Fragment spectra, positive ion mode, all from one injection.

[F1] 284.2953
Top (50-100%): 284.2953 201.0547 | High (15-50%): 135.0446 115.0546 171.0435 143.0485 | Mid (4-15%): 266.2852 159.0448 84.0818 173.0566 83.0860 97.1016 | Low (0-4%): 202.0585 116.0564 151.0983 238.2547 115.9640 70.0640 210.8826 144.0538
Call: Precursor loses H2O to 266.2852. Ion formula C18H38NO+; adduct and structure open. A better scan would help confirm this. Retention 9.9 min.

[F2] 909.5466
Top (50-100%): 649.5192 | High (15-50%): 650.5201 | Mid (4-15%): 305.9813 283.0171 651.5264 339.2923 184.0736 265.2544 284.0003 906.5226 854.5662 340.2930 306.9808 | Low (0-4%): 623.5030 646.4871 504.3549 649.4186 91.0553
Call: C49H82O13P+; most likely C49H81O13P as [M+H]+. No structure assigned. Class: Glycerophospholipids. Confidence 0.85. Retention 9.9 min.

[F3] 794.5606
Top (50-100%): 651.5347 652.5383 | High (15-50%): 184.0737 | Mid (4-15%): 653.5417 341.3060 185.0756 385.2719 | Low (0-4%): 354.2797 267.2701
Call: Tentative composition C45H79NO8P+. What was isolated is the M+2 isotope of that ion. Confidence 0.78. Retention 10.2 min.

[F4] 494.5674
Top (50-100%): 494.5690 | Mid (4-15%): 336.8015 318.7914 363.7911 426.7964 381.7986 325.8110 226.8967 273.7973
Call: Reads as inorganic or metal-containing ion. Confidence 0.80. Retention 10.8 min.

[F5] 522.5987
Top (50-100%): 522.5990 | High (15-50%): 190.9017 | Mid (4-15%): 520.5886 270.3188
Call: Reads as inorganic or metal-containing ion. Confidence 0.80. Retention 11.0 min.

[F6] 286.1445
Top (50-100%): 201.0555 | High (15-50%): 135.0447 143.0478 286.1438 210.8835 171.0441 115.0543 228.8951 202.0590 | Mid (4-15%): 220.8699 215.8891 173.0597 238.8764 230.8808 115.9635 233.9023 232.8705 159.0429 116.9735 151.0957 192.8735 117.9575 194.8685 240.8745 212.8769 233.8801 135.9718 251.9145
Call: Ion formula C17H20NO3+; adduct and structure open. Class: Benzodioxoles. A better scan would help confirm this. Confidence 0.98. Retention 11.0 min.

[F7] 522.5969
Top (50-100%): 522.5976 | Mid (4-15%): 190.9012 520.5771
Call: Ion formula C36H76N+; adduct and structure open. A better scan would help confirm this. Retention 11.1 min.

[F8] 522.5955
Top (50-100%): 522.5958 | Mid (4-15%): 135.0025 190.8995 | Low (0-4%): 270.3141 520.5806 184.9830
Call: Ion formula C36H76N+; adduct and structure open. A better scan would help confirm this. Retention 11.7 min.

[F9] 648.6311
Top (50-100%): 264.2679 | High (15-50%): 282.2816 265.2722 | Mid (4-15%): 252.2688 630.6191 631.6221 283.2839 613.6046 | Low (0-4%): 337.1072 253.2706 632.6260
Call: Precursor loses H2O to 630.6191. Assigned ions: 630.6191 C42H80NO2+, 264.2679 C18H34N+, 252.2688 C17H34N+. A weak lead: Cer 42:2;O2, C42H81NO3, [M+H]+. Confidence 0.61. Retention 11.8 min.

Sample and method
Source given for the study: food metagenome
Mass spectrometer: maXis
Study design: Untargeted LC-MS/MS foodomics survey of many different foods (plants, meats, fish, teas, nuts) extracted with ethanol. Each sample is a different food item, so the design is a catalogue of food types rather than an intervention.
This injection: food type: Mouse; extract: ethanol; material: unidentified red meat, same type as previous sample; setting: food; method: C18 RP-UHPLC, positive mode, Bruker maXis Impact
Project: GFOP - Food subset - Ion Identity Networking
